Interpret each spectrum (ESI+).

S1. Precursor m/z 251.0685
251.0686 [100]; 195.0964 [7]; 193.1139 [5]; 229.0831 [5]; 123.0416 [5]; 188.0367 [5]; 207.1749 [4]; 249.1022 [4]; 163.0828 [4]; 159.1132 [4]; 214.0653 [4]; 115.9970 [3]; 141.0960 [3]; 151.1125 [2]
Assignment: The ion is C14H12NaO3+. Another ion of the same compound would help confirm this. It comes off at 3.1 min.

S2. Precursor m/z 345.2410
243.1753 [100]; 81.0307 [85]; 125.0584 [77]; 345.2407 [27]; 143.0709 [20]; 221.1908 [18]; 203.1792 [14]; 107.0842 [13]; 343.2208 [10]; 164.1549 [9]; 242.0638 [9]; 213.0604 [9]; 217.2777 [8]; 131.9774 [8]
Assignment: Likely formula C20H34O3 ([M+Na]+, ion C20H34NaO3+). This scan alone may not settle the call. It comes off at 3.1 min.
Fragment ions: 81.0307 C3H6NaO+; 143.0709 C7H11O3+; 203.1792 C15H23+; 221.1908 C15H25O+; 243.1753 C17H23O+; 345.2407 C20H34NaO3+ (precursor)

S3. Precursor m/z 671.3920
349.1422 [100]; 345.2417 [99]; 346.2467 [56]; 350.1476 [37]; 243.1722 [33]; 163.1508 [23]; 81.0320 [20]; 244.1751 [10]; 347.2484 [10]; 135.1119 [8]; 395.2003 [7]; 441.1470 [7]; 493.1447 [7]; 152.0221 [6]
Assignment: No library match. Formula: undetermined. By mass alone: 135.1119 C5H15N2O2+. It comes off at 3.1 min.

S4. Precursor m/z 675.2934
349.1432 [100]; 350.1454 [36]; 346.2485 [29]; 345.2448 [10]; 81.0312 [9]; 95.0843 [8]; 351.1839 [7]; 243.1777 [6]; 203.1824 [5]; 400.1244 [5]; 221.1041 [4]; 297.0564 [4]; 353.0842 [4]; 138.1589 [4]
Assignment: Likely formula C20H22O4 ([2M+Na]+, ion C40H44NaO8+). Another ion of the same compound would help confirm this. It comes off at 3.1 min.
Fragment ions: 81.0312 C3H6NaO+; 297.0564 C11H14NaO8+; 349.1432 C22H21O4+

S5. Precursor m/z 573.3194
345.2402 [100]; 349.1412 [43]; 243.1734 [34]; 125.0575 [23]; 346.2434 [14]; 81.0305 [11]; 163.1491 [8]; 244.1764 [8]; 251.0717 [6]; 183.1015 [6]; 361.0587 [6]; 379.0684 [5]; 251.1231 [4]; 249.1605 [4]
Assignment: Tentative composition C34H46NaO6+. It comes off at 3.2 min.
Fragment ions: 81.0305 C3H6NaO+; 125.0575 C5H10NaO2+; 183.1015 C10H15O3+; 243.1734 C17H23O+; 345.2402 C20H34NaO3+; 349.1412 C20H22NaO4+

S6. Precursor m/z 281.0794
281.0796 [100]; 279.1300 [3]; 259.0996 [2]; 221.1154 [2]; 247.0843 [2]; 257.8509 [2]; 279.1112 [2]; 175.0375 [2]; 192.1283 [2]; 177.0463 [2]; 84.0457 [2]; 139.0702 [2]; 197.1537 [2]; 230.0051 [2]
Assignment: Tentative composition C15H14NaO4+. This scan alone may not settle the call. It comes off at 3.2 min.

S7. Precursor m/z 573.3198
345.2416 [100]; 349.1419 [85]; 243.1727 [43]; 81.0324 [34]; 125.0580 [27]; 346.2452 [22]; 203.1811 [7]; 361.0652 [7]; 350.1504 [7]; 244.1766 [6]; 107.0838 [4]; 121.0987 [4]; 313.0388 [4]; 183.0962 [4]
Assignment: Tentative composition C34H46NaO6+. It comes off at 3.2 min.
Fragment ions: 125.0580 C5H10NaO2+; 243.1727 C15H24NaO+

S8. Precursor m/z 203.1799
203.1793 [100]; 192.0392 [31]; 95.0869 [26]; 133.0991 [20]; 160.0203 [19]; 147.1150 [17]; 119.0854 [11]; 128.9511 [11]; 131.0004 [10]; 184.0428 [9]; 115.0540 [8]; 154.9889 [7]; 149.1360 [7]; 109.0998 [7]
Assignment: Tentative composition C15H23+. It comes off at 3.3 min.

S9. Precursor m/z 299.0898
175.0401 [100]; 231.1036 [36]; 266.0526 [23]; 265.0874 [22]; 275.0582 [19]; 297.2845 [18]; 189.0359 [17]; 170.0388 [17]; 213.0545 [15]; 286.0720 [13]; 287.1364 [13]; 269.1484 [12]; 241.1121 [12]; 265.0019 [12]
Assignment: Tentative composition C15H16NaO5+. This scan alone may not settle the call. Much of the strong signal is not assigned to this ion. It comes off at 3.3 min.

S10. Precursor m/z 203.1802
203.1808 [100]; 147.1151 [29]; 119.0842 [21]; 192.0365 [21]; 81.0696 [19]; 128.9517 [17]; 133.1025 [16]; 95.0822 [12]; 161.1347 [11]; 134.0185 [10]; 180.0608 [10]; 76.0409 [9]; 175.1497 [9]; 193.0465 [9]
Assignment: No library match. Formula: undetermined. Neutral losses: C2H4 to 175.1497. By mass alone: 81.0696 C6H9+. It comes off at 3.3 min.

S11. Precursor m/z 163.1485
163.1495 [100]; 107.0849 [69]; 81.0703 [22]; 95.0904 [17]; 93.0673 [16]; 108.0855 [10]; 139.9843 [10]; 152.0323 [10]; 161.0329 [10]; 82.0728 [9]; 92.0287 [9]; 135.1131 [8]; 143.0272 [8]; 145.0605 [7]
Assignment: Tentative composition C12H19+. It comes off at 3.3 min.

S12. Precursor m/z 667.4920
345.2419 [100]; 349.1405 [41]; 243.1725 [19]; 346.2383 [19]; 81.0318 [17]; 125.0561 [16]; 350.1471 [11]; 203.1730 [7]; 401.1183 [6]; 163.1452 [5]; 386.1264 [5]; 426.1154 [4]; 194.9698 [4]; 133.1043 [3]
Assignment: Tentative composition C40H68NaO6+. It comes off at 3.3 min.
Fragment ions: 81.0318 C3H6NaO+; 243.1725 C15H24NaO+; 345.2419 C22H33O3+

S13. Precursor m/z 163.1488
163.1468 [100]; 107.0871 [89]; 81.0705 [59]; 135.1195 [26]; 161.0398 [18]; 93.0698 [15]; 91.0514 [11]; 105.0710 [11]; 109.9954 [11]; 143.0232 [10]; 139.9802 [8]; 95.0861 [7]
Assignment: The ion is C12H19+. This scan alone may not settle the call. It comes off at 3.3 min.

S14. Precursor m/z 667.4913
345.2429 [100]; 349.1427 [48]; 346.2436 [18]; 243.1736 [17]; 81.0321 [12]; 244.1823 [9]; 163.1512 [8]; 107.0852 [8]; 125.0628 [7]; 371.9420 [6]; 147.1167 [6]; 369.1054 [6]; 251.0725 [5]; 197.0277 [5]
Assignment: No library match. Formula: undetermined. By mass alone: 147.1167 C11H15+, 107.0852 C8H11+. It comes off at 3.3 min.

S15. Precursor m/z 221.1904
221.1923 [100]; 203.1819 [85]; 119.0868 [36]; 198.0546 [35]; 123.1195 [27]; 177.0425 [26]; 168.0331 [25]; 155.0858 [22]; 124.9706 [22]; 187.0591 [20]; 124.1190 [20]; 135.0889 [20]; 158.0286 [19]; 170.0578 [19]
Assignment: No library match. Formula: undetermined. It comes off at 3.3 min.

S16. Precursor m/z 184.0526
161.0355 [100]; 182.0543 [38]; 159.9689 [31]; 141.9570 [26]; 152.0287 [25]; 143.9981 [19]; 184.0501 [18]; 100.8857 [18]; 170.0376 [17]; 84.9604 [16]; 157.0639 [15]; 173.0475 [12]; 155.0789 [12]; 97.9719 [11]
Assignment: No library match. Formula: undetermined. It comes off at 3.3 min.

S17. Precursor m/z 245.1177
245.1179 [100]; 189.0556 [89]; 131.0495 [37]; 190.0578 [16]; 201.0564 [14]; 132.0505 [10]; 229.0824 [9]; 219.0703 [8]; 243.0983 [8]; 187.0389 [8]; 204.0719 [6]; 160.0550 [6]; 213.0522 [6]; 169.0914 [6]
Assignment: The ion is C15H17O3+. It comes off at 3.3 min.

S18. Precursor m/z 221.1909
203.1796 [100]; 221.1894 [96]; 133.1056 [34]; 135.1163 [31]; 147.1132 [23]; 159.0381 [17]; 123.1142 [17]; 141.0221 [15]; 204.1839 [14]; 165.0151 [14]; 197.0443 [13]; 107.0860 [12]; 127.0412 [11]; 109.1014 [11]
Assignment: The ion is C15H25O+. It comes off at 3.4 min.

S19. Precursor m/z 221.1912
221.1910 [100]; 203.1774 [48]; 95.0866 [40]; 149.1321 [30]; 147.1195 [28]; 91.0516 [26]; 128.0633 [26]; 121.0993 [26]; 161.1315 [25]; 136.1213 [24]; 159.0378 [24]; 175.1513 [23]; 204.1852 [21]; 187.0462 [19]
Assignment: Tentative composition C15H25O+. Much of the strong signal is not assigned to this ion. It comes off at 3.4 min.

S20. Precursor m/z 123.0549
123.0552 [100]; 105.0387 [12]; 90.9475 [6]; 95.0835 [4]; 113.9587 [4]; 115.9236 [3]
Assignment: Tentative composition C6H7N2O+. This scan alone may not settle the call. It comes off at 3.4 min.

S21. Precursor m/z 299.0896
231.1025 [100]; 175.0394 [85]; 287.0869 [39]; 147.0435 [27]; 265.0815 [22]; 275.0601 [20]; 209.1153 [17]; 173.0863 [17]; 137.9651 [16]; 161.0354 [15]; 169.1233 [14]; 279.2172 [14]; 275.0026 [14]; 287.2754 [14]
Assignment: Tentative composition C15H16NaO5+. It comes off at 3.5 min.

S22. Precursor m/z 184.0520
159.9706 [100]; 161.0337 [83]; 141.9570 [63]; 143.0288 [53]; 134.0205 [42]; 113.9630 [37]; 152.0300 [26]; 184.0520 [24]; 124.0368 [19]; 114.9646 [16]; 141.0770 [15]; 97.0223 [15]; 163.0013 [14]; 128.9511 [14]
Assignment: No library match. Formula: undetermined. It comes off at 3.5 min.

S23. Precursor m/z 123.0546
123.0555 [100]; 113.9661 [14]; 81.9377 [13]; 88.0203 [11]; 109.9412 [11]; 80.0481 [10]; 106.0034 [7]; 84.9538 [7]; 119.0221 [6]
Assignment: Tentative composition C6H7N2O+. This scan alone may not settle the call. It comes off at 3.5 min.

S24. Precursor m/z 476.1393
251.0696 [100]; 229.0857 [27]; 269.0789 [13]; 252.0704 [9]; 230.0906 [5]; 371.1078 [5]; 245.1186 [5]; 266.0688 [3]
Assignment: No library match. Formula: undetermined. It comes off at 3.5 min.

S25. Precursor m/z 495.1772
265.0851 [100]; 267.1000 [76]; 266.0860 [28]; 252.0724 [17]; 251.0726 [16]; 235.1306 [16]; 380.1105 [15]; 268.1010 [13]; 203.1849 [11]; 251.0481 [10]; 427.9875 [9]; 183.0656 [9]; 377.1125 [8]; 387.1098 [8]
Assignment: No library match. Formula candidates: C27H31N2O3S2+ (84% of fragment height). It comes off at 3.5 min.

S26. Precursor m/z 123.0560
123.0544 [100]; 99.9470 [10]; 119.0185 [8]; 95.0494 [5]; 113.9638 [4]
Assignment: Tentative composition C6H7N2O+. This scan alone may not settle the call. It comes off at 3.5 min.

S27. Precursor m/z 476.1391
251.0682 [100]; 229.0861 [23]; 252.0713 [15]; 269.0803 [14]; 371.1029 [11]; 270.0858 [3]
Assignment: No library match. Formula: undetermined. It comes off at 3.5 min.

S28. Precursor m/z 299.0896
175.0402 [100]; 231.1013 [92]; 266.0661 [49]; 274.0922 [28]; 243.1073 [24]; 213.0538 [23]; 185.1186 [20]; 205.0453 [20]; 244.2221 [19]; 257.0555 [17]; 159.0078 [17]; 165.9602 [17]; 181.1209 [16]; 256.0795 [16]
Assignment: Tentative composition C15H16NaO5+. This scan alone may not settle the call. Much of the strong signal is not assigned to this ion. It comes off at 3.5 min.

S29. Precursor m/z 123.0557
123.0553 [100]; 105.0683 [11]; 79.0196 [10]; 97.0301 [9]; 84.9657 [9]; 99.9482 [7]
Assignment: Tentative composition C6H7N2O+. This scan alone may not settle the call. It comes off at 3.5 min.

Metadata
Acquired on: maXis 4G
Study design: Leaf tissue of sweet orange trees from orchards was profiled by untargeted metabolomics. Trees include huanglongbing (greening) affected trees and survivor trees with modest decline.
Method: maXis 4G LC-MS
Run type: blank
Title: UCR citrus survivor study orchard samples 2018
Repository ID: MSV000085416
